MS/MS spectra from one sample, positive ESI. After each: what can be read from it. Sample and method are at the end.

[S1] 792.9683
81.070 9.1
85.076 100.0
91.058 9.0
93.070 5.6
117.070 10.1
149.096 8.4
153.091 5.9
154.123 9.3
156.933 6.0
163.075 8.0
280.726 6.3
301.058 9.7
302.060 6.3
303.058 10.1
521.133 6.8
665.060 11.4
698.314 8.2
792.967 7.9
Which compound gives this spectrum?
Small ions: 153.091 C9H13O2+, 149.096 C10H13O+, 117.070 C9H9+, 93.070 C7H9+, 85.076 C4H9N2+, 81.070 C6H9+. Observed at 11.7 min.

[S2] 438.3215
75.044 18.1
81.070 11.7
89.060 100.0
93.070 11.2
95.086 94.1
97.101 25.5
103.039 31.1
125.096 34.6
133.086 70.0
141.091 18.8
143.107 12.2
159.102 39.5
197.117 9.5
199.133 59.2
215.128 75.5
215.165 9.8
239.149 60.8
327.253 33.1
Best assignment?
Best ion formula, uncertain: C25H44NO5+. The call may need more than this one scan. Observed at 11.4 min.
Fragment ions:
327.253: C19H35O4+ (loss of C6H9NO)
215.128: C11H19O4+
199.133: C11H19O3+
197.117: C11H17O3+
159.102: C8H15O3+
143.107: C8H15O2+
141.091: C8H13O2+
125.096: C8H13O+
103.039: C4H7O3+
97.101: C7H13+
95.086: C7H11+
93.070: C7H9+
81.070: C6H9+
75.044: C3H7O2+

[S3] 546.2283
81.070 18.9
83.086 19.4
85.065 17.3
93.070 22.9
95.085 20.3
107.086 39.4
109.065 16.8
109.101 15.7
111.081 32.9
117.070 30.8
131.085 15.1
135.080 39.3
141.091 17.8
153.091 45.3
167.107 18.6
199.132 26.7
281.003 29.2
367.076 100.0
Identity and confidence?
Small ions: 167.107 C10H15O2+, 153.091 C9H13O2+, 141.091 C8H13O2+, 135.080 C9H11O+, 131.085 C10H11+, 117.070 C9H9+, 111.081 C7H11O+, 109.101 C8H13+, 109.065 C7H9O+, 107.086 C8H11+, 95.085 C7H11+, 93.070 C7H9+, 85.065 C5H9O+, 83.086 C6H11+, 81.070 C6H9+. Observed at 11.3 min.

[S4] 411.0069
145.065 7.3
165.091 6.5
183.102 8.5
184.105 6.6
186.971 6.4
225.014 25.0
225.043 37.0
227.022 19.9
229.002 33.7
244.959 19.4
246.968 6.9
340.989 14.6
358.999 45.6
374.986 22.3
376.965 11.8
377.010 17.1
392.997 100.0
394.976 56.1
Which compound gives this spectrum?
Neutral losses: H2O to 392.997, 2 H2O to 374.986. Small ions: 165.091 C10H13O2+. Observed at 9.4 min.

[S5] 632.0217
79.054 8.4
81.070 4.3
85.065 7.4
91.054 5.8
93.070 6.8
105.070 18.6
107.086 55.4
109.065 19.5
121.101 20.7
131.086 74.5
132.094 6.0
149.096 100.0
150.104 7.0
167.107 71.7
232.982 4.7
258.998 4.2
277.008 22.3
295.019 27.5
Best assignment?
Small ions: 167.107 C10H15O2+, 149.096 C10H13O+, 131.086 C10H11+, 121.101 C9H13+, 109.065 C7H9O+, 107.086 C8H11+, 105.070 C8H9+, 93.070 C7H9+, 91.054 C7H7+, 85.065 C5H9O+, 79.054 C6H7+. Observed at 10.9 min.

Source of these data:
Source given for the study: environmental samples
Instrument: Q Exactive
Study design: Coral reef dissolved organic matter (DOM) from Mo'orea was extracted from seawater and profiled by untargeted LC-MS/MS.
Method: Q Exactive LC-MS/MS, PPL extract
Material: seawater DOM (PPL extract)
Setting: coral reef, Mo'orea
Data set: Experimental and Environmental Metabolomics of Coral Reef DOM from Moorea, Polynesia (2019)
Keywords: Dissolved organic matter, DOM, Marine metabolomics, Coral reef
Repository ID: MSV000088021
